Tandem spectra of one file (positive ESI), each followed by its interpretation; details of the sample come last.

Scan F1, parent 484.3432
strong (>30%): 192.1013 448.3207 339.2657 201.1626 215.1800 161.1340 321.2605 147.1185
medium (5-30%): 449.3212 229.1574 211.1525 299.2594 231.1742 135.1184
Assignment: Losses from the precursor: 2 H2O to 448.3207. Retention 6.1 min.

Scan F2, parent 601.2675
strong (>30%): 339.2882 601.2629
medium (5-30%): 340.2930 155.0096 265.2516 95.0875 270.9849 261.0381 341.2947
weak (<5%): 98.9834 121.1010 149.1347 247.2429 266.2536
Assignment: Ion formula probably C33H37N4O7+. This spectrum alone may not be enough to confirm it. Much of the strong signal is not assigned to this ion. Retention 6.8 min.

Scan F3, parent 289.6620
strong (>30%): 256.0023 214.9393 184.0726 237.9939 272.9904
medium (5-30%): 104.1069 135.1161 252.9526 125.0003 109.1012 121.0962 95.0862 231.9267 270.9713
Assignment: Unknown. Retention 7.4 min.

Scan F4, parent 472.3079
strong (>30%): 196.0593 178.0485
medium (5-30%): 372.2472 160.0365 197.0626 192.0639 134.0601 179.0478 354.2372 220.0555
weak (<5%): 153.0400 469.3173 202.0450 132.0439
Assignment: Ion formula probably C28H42NO5+. This spectrum alone may not be enough to confirm it. Retention 8.8 min.

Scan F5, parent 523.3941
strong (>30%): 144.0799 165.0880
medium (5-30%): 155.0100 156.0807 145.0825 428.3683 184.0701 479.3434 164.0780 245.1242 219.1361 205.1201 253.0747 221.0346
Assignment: Small ions: 156.0807 C11H10N+. Retention 9.6 min.

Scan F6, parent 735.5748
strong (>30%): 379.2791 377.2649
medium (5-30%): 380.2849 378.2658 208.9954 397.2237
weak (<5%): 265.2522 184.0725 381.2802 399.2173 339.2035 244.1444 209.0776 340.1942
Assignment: Ion formula C42H80NaO8+; adduct and structure open. Retention 10.6 min.

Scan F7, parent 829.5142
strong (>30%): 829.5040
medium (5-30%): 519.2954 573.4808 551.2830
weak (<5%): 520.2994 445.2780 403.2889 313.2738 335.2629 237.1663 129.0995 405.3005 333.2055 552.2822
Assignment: No confident match or formula. Retention 11.3 min.

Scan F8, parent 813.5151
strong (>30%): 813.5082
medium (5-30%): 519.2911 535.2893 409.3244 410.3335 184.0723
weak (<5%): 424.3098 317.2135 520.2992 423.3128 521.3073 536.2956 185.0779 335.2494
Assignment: Ion formula probably C45H74NaO11+. Another ion of the same compound would help confirm this. (p = 0.70). Retention 13.1 min.
Peak formulas, by exact mass: 184.0723 C9H12O4+• | 423.3128 C25H43O5+ | 519.2911 C27H44NaO8+ | 520.2992 C27H45NaO8+• | 521.3073 C27H46NaO8+ | 813.5082 C45H74NaO11+ precursor

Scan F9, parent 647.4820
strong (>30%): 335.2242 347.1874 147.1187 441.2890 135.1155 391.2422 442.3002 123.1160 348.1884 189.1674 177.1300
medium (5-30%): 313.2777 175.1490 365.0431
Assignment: Unassigned. Retention 15.1 min.

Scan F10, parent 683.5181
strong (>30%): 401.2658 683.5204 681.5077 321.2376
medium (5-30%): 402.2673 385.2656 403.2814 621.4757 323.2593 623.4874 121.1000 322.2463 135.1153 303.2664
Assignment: Unassigned. Retention 16.7 min.

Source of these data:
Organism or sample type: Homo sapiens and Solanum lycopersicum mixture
Acquired on: maXis
Material: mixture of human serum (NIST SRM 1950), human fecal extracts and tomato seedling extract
Serum percent: 0
Extract: 70/30 methanol/water, SPE Oasis HLB
Data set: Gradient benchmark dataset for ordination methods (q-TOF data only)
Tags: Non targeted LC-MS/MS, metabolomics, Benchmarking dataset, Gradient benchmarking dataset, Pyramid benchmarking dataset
